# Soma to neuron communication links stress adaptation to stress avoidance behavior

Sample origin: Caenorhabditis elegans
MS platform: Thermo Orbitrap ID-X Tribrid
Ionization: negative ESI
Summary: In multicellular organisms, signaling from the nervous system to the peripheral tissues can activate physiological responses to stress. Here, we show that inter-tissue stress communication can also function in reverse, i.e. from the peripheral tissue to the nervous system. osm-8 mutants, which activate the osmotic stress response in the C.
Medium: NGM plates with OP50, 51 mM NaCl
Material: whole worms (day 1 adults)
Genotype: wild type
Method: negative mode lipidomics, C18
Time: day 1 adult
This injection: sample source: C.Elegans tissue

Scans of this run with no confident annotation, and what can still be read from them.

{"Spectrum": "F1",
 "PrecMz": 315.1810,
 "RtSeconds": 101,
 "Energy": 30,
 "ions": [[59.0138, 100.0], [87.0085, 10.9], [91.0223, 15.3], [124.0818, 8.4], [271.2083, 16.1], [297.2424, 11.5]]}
Composition C16H27O6-; not identified further. This scan alone may not settle the call. The spectrum may be mixed.
Annotated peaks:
  59.0138 = C2H3O2-
  87.0085 = C3H3O3-

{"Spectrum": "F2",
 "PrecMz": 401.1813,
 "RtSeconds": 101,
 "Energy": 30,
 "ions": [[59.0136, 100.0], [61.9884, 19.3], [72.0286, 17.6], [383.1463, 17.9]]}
Ion formula probably C19H29O9-. The spectrum may be mixed.
Annotated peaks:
  59.0136 = C2H3O2-

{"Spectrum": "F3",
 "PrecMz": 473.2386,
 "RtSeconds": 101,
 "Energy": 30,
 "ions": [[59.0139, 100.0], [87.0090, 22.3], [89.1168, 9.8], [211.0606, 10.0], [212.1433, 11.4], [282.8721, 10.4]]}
Ion formula probably C23H37O10-. Another ion of the same compound would help confirm this. The spectrum may be mixed.
Annotated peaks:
  59.0139 = C2H3O2-
  87.0090 = C3H3O3-
  211.0606 = C10H11O5-

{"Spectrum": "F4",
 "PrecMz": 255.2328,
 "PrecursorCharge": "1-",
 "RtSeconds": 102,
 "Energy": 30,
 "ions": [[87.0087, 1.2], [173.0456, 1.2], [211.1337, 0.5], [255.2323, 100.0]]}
Ion formula probably C16H31O2-.

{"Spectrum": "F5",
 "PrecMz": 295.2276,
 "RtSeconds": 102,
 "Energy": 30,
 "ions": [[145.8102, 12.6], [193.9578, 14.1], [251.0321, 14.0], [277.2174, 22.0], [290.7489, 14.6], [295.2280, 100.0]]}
Likely formula C18H32O3 ([M-H]-, ion C18H31O3-). The spectrum may be mixed.

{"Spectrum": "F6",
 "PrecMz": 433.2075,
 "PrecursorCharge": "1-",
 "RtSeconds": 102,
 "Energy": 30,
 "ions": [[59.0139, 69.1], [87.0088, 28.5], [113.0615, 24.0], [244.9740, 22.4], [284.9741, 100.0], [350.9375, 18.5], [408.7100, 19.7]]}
Ion formula probably C20H33O10-. This scan alone may not settle the call. The spectrum may be mixed.

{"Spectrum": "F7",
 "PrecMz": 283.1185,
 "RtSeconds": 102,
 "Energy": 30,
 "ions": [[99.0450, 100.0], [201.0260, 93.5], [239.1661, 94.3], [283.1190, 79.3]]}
Composition C14H19O6-; not identified further. This scan alone may not settle the call. The spectrum may be mixed.

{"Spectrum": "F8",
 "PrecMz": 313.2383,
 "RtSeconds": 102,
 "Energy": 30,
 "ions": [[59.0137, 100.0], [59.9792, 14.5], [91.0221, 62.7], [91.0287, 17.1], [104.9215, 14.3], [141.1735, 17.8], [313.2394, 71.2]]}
Ion formula probably C18H33O4-. The spectrum may be mixed.

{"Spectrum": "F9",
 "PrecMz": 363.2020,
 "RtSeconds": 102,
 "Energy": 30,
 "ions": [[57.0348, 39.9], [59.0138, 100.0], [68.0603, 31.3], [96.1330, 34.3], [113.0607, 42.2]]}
Ion formula probably C17H31O8-. The spectrum may be mixed.
Annotated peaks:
  57.0348 = C3H5O-
  59.0138 = C2H3O2-
  113.0607 = C6H9O2-

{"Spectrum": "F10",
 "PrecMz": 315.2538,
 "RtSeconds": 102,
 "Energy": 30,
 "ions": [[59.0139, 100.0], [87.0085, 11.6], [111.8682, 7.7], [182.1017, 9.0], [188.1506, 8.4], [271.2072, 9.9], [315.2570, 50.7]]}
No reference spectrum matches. Formula candidates: C18H35O4- 0.76. If C18H35O4-: fragment formulas: 87.0085 C3H3O3-, 59.0139 C2H3O2-. The spectrum may be mixed.

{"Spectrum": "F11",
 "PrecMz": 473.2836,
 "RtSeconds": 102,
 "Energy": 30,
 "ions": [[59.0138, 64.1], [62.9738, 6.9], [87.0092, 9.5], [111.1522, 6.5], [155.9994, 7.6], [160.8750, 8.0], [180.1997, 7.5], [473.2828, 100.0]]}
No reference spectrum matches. Formula candidates: C27H41N2O3S- 0.28. The spectrum may be mixed.

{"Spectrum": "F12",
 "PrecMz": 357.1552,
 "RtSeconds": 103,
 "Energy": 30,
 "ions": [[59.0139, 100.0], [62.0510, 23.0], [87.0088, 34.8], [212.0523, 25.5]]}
Ion formula probably C17H25O8-. The spectrum may be mixed.
Annotated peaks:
  59.0139 = C2H3O2-
  87.0088 = C3H3O3-

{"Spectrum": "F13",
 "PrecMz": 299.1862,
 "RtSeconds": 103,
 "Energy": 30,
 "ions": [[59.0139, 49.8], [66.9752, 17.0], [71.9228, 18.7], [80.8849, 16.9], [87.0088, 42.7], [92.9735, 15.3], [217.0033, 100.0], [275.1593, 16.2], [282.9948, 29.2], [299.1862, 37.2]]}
Ion formula probably C16H27O5-. This scan alone may not settle the call. The spectrum may be mixed.

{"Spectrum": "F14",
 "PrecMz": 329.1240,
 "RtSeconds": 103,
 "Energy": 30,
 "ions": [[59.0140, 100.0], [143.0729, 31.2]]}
Composition C15H21O8-; not identified further. This scan alone may not settle the call. The spectrum may be mixed.
Annotated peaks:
  59.0140 = C2H3O2-

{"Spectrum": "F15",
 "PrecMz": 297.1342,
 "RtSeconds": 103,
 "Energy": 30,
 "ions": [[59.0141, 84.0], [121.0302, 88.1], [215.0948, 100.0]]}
Ion formula probably C15H21O6-. The spectrum may be mixed.
Annotated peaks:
  59.0141 = C2H3O2-
  121.0302 = C7H5O2- loss of C8H16O4

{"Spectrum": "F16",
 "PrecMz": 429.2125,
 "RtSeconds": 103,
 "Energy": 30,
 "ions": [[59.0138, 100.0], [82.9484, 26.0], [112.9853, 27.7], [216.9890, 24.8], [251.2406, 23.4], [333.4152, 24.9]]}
Ion formula probably C21H33O9-. This scan alone may not settle the call. The spectrum may be mixed.

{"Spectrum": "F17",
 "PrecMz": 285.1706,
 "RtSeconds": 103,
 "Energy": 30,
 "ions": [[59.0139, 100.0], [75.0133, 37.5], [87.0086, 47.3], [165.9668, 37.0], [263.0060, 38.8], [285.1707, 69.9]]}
Ion formula probably C15H25O5-. The spectrum may be mixed.
Annotated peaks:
  59.0139 = C2H3O2-
  87.0086 = C3H3O3- loss of C12H22O2
  285.1707 = C15H25O5- precursor

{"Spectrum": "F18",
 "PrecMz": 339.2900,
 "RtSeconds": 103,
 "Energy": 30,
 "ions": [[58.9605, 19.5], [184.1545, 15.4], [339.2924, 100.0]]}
Ion formula probably C21H39O3-. This scan alone may not settle the call. The spectrum may be mixed.

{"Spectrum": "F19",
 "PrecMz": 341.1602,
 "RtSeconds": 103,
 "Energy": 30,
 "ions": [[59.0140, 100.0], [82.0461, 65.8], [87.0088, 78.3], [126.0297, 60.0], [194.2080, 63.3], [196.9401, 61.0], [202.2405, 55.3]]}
Ion formula probably C17H25O7-. The spectrum may be mixed.

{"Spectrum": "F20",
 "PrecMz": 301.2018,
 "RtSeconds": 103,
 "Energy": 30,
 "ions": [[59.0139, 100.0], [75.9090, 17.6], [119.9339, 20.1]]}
Ion formula probably C16H29O5-. The spectrum may be mixed.
Annotated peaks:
  59.0139 = C2H3O2-

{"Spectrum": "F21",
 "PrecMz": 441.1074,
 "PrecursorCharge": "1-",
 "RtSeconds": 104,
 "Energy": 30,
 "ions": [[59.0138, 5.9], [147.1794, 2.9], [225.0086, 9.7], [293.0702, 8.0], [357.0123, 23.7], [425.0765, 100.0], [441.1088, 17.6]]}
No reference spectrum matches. Formula candidates: C16H25O12S- 0.18.

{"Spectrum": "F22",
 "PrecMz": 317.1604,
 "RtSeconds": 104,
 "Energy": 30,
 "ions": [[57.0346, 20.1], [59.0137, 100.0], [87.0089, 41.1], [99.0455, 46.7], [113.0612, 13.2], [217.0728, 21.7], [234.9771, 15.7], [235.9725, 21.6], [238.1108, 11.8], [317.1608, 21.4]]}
Ion formula probably C15H25O7-. The spectrum may be mixed.
Annotated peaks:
  57.0346 = C3H5O-
  59.0137 = C2H3O2-
  87.0089 = C3H3O3-
  99.0455 = C5H7O2-
  113.0612 = C6H9O2-
  217.0728 = C9H13O6- loss of C6H12O
  317.1608 = C15H25O7- precursor
